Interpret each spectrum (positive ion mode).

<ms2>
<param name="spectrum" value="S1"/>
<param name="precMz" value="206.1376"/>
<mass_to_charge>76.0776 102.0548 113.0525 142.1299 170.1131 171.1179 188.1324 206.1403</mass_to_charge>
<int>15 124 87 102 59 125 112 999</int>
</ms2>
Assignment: Ion formula C9H20NO4+; adduct and structure open. This scan alone may not settle the call. Retention 7.9 min.

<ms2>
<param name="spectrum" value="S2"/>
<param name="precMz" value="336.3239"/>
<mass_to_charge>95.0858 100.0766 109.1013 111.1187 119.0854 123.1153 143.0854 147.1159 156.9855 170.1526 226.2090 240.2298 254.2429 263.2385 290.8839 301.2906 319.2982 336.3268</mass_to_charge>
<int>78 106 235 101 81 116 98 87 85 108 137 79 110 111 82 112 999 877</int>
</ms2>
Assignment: Tentative composition C22H42NO+. The call may need more than this one scan. Confidence 0.62. Retention 8.0 min.
Peaks: 95.0858 C7H11+; 100.0766 C5H10NO+; 109.1013 C8H13+; 119.0854 C9H11+; 123.1153 C9H15+; 147.1159 C11H15+; 170.1526 C10H20NO+; 240.2298 C15H30NO+ (loss of C7H12); 263.2385 C18H31O+ (loss of C4H11N); 301.2906 C22H37+ (loss of H2O + NH3); 319.2982 C22H39O+ (loss of NH3); 336.3268 precursor

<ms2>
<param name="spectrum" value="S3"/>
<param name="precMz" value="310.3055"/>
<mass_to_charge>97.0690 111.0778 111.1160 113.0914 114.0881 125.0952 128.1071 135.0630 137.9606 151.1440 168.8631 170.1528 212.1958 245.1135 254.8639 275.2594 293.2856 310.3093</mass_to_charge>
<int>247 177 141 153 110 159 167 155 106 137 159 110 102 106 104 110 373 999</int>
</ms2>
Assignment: Unknown. Retention 7.8 min.

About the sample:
MS platform: maXis
Run type: blank
Data set: skin swabs
